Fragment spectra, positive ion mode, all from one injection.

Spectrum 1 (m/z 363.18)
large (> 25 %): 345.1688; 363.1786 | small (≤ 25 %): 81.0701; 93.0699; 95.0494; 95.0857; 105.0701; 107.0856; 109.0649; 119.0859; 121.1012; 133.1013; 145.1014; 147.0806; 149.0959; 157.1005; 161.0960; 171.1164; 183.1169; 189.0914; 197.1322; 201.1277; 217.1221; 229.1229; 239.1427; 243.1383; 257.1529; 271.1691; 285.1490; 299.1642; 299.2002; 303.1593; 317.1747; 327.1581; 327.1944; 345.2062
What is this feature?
Fragments with one fitting formula: 119.0859 C9H11+, 109.0649 C7H9O+, 107.0856 C8H11+, 95.0857 C7H11+, 81.0701 C6H9+. Formula: undetermined. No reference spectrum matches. tR 8.3 min.

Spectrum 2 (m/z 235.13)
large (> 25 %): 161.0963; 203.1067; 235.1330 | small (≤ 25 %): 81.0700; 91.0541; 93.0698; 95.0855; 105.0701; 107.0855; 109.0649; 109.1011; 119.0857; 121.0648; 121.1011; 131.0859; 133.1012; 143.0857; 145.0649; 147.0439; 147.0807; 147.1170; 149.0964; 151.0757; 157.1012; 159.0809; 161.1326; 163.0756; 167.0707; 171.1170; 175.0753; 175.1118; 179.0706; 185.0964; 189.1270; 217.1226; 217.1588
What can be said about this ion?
Fragments with one fitting formula: 109.0649 C7H9O+, 107.0855 C8H11+, 95.0855 C7H11+, 93.0698 C7H9+, 81.0700 C6H9+. Formula: undetermined. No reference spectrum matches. tR 8.3 min.

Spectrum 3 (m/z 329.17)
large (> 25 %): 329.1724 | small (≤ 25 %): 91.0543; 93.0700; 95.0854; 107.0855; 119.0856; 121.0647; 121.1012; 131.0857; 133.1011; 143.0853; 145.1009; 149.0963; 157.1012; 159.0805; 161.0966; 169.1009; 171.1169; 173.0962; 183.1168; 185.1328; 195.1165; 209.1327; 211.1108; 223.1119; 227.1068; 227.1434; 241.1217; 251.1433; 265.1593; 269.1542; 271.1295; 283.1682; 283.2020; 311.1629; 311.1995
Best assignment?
Fragments with one fitting formula: 171.1169 C13H15+, 149.0963 C10H13O+, 119.0856 C9H11+, 95.0854 C7H11+, 93.0700 C7H9+. Formula: undetermined. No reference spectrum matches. tR 8.4 min.

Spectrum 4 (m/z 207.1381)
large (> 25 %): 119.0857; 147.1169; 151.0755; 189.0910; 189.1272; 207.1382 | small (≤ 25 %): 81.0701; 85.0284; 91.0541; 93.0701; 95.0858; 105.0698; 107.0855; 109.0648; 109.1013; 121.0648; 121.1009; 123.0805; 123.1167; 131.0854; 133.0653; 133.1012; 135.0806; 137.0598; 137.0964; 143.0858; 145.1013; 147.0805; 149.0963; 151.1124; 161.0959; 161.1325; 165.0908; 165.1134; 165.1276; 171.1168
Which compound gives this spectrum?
Fragments with one fitting formula: 151.0755 C9H11O2+, 149.0963 C10H13O+, 147.1169 C11H15+, 119.0857 C9H11+, 109.1013 C8H13+. Formula: undetermined. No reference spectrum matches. tR 8.4 min.

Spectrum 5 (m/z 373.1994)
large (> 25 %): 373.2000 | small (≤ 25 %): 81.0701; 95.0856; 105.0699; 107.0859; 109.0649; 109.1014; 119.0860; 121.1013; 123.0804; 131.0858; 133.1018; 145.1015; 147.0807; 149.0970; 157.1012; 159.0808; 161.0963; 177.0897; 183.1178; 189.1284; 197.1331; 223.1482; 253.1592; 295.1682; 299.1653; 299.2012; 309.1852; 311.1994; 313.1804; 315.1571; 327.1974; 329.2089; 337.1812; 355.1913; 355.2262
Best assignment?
Fragments with one fitting formula: 123.0804 C8H11O+, 119.0860 C9H11+, 109.0649 C7H9O+, 107.0859 C8H11+, 105.0699 C8H9+. Formula: undetermined. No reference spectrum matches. tR 8.4 min.

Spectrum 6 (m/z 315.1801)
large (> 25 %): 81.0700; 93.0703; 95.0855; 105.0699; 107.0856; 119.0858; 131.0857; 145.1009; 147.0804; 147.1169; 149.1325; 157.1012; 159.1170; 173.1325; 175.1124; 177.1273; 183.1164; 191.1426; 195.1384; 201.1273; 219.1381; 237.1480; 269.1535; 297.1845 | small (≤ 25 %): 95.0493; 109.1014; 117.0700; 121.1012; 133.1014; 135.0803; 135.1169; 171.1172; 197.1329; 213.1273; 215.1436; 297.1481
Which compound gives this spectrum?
Fragments with one fitting formula: 149.1325 C11H17+, 147.1169 C11H15+, 107.0856 C8H11+, 93.0703 C7H9+, 81.0700 C6H9+. Formula: undetermined. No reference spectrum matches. tR 8.3 min.

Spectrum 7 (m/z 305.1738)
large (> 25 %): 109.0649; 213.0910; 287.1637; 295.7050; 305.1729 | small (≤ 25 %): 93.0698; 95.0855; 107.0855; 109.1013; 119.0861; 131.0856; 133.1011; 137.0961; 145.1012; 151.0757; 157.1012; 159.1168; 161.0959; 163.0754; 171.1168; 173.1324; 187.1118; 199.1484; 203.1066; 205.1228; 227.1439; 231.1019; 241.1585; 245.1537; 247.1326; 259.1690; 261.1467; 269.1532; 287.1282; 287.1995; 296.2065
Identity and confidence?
Fragments with one fitting formula: 159.1168 C12H15+, 151.0757 C9H11O2+, 109.1013 C8H13+, 109.0649 C7H9O+, 107.0855 C8H11+. Formula: undetermined. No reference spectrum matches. tR 8.4 min.

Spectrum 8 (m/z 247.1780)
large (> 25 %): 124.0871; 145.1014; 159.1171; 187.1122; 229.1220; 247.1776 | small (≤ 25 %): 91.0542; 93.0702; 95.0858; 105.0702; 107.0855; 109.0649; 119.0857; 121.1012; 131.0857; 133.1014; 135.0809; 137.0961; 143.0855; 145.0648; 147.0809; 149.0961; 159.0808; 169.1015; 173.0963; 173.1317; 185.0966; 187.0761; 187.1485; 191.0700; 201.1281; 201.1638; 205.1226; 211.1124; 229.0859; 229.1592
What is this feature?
Fragments with one fitting formula: 137.0961 C9H13O+, 109.0649 C7H9O+, 107.0855 C8H11+, 95.0858 C7H11+, 93.0702 C7H9+. Formula: undetermined. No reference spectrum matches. tR 8.4 min.

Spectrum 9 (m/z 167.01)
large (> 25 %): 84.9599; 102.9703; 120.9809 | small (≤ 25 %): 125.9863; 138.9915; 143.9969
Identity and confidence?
Likely calcium adduct ion: CaC3H8N2O2Na+. tR 8.4 min.

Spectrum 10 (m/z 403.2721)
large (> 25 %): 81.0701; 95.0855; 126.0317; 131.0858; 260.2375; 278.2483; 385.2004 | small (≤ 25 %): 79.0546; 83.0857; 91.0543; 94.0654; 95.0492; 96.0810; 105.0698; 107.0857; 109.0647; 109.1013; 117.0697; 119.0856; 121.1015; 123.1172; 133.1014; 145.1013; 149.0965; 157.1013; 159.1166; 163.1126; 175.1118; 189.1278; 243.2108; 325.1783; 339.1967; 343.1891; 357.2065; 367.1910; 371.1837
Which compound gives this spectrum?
Fragments with one fitting formula: 131.0858 C10H11+, 119.0856 C9H11+, 105.0698 C8H9+, 95.0855 C7H11+, 81.0701 C6H9+. Formula: undetermined. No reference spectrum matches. tR 8.4 min.

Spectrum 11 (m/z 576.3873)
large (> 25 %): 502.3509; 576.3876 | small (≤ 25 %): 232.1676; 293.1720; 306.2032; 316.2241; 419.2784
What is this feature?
Formula: undetermined. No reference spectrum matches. tR 8.4 min.

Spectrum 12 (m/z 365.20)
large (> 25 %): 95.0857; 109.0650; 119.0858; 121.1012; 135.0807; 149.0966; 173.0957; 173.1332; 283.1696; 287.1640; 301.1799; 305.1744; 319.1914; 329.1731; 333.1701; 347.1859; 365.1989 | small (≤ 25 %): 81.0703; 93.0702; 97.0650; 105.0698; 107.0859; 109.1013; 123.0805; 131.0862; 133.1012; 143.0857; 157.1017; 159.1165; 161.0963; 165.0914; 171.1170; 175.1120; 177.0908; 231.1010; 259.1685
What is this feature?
Fragments with one fitting formula: 173.1332 C13H17+, 149.0966 C10H13O+, 119.0858 C9H11+, 109.0650 C7H9O+, 95.0857 C7H11+. Formula: undetermined. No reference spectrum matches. tR 8.4 min.

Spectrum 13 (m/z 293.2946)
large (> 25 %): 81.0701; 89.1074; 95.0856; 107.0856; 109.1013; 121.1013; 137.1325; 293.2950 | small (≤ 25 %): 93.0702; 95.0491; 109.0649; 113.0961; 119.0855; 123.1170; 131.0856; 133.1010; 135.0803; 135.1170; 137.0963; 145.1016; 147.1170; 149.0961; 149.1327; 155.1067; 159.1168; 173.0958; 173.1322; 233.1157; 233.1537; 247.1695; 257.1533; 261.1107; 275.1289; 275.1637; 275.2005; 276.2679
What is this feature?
Fragments with one fitting formula: 137.1325 C10H17+, 109.1013 C8H13+, 107.0856 C8H11+, 95.0856 C7H11+, 81.0701 C6H9+. Formula: undetermined. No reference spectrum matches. tR 8.3 min.

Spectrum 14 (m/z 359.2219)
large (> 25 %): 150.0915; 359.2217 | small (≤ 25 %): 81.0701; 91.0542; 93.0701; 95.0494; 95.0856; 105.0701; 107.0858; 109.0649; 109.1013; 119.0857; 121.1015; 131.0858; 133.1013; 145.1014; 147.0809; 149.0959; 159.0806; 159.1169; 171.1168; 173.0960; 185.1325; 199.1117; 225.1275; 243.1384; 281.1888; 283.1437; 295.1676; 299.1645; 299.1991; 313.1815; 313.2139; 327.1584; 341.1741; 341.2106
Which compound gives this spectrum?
Fragments with one fitting formula: 150.0915 C9H12NO+, 131.0858 C10H11+, 119.0857 C9H11+, 105.0701 C8H9+, 95.0494 C6H7O+. Formula: undetermined. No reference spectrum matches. tR 8.3 min.

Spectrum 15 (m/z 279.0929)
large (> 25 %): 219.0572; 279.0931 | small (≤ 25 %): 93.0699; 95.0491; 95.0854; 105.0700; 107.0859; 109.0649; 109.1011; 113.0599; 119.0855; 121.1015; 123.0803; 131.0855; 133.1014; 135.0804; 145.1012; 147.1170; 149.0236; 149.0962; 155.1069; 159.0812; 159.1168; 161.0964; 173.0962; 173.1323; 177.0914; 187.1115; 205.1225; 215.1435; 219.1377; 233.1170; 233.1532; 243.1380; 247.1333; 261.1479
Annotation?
Formula: undetermined. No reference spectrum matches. tR 8.4 min.

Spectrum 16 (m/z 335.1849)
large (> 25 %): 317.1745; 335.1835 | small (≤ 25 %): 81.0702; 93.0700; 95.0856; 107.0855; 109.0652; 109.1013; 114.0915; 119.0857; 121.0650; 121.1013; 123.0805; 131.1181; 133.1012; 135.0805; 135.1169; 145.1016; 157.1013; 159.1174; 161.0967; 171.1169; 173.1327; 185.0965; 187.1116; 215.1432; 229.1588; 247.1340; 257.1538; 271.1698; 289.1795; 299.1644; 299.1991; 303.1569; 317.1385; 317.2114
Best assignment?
Fragments with one fitting formula: 131.1181 C6H15N2O+, 114.0915 C6H12NO+, 109.1013 C8H13+, 107.0855 C8H11+, 95.0856 C7H11+. Formula: undetermined. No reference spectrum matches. tR 8.4 min.

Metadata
Source given for the study: environmental samples
MS platform: Q Exactive
Sample metadata: material: seawater dissolved organic matter; extract: PPL solid-phase extraction, methanol elution; latitude and longitude as deposited: 34.85 N, 121.53 W; method: C18 reverse phase, positive ESI, Q Exactive
Data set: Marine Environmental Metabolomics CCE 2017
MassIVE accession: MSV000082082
